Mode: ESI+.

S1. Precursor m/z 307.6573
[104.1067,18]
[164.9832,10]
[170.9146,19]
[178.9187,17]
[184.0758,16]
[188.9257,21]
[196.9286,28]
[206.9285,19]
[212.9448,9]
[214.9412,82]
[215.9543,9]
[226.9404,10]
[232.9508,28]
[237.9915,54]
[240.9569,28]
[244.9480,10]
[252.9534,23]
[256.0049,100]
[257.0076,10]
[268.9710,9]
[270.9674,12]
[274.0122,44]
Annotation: Fragments with one fitting formula: 104.1067 C5H14NO+. Retention 4.3 min.

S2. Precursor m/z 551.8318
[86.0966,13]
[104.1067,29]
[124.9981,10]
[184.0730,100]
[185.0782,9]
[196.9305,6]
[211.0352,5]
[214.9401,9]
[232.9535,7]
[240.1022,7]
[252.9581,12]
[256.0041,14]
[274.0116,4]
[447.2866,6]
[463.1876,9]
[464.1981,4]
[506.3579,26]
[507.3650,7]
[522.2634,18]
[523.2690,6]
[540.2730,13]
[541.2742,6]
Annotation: Fragments with one fitting formula: 104.1067 C5H14NO+, 86.0966 C5H12N+. Retention 4.3 min.

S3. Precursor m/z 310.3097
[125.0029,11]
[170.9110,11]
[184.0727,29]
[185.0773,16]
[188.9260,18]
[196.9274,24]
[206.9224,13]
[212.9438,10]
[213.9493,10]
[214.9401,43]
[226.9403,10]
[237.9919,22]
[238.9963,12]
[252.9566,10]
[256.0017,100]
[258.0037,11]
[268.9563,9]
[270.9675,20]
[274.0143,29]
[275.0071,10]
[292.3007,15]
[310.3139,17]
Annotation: Tentative composition C20H40NO+. Some main peaks are unassigned, so the spectrum may be mixed. Retention 4.4 min.

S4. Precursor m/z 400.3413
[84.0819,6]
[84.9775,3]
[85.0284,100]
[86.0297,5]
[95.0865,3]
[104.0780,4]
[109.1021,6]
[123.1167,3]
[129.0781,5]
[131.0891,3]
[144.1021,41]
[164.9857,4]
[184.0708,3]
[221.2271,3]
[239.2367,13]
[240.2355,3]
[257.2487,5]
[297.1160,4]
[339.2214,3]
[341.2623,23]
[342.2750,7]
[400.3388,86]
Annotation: The ion is C23H46NO4+. A better scan would help confirm this. (p = 0.98). Retention 4.5 min.
Peak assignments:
- 400.3388 = C23H46NO4+ precursor
- 239.2367 = C16H31O+
- 144.1021 = C7H14NO2+
- 85.0284 = C4H5O2+

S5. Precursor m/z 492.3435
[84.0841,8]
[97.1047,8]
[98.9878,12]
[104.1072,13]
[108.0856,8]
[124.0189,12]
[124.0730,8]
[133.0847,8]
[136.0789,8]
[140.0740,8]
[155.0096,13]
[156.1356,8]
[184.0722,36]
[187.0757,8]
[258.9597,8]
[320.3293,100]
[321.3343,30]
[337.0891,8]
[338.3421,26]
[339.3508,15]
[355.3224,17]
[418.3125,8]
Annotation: Tentative composition C25H51NO6P+. (p = 0.90). Retention 4.6 min.
Peak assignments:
- 338.3421 = C22H44NO+
- 320.3293 = C22H42N+
- 187.0757 = C12H11O2+
- 184.0722 = C5H15NO4P+
- 155.0096 = C3H8O5P+
- 104.1072 = C5H14NO+

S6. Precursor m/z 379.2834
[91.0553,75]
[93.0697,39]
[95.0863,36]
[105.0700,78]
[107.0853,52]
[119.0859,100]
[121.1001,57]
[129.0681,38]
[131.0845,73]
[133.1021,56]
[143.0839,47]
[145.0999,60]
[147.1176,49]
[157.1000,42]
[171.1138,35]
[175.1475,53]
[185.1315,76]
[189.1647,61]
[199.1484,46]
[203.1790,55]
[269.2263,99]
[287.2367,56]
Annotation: Ion C23H39O4+, likely [M+H]+ of C23H38O4; structure open. Likely class: Glycerolipids. (p = 0.96). Retention 4.9 min.
Peak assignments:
- 287.2367 = C20H31O+
- 269.2263 = C20H29+
- 203.1790 = C15H23+
- 199.1484 = C15H19+
- 185.1315 = C14H17+
- 175.1475 = C13H19+
- 157.1000 = C12H13+
- 145.0999 = C11H13+
- 131.0845 = C10H11+
- 121.1001 = C9H13+
- 119.0859 = C9H11+
- 107.0853 = C8H11+
- 105.0700 = C8H9+
- 93.0697 = C7H9+

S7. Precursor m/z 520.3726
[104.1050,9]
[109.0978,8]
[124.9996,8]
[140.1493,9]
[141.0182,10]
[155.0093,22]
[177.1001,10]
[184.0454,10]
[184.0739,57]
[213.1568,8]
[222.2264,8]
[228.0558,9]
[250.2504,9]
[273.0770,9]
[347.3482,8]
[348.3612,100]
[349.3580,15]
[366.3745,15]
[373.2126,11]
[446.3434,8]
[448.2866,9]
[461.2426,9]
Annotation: Tentative composition C27H55NO6P+. A better scan would help confirm this. (p = 0.73). Retention 5.5 min.
Peak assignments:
- 348.3612 = C24H46N+
- 184.0739 = C5H15NO4P+
- 155.0093 = C3H8O5P+
- 124.9996 = C2H6O4P+

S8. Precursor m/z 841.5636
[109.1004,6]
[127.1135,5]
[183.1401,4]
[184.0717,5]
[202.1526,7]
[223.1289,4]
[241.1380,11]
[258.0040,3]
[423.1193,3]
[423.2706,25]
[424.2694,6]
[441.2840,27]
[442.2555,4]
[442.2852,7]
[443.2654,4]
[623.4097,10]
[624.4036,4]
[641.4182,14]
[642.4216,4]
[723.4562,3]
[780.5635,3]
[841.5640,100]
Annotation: Tentative composition C44H82NaO13+. A better scan would help confirm this. (p = 0.75). Retention 6.2 min.
Peak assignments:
- 841.5640 = C44H82NaO13+ precursor
- 641.4182 = C33H62NaO10+
- 623.4097 = C33H60NaO9+
- 443.2654 = C23H39O8+
- 442.2555 = C23H38O8+•
- 441.2840 = C24H41O7+
- 423.2706 = C22H40NaO6+
- 223.1289 = C11H20NaO3+
- 184.0717 = C9H12O4+•
- 109.1004 = C8H13+

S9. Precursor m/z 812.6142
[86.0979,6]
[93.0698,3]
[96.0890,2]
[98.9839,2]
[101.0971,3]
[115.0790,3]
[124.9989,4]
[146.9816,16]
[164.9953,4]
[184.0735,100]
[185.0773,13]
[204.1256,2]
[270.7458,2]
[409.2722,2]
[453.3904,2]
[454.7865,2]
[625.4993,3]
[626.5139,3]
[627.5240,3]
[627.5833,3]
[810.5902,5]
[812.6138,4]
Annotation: Ion C46H87NO8P+, likely [M+H]+ of C46H86NO8P; structure open. Likely class: Glycerophospholipids. (p = 0.98). Retention 7.0 min.
Peak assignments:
- 812.6138 = C46H87NO8P+ precursor
- 184.0735 = C5H15NO4P+
- 124.9989 = C2H6O4P+

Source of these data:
Organism: Mus musculus
Instrument: impact
Study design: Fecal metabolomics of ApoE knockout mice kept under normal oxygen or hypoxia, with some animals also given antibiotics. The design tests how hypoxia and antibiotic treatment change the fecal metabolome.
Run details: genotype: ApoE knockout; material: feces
Title: ApoE-Knockout Mice Hypoxia Antibiotics
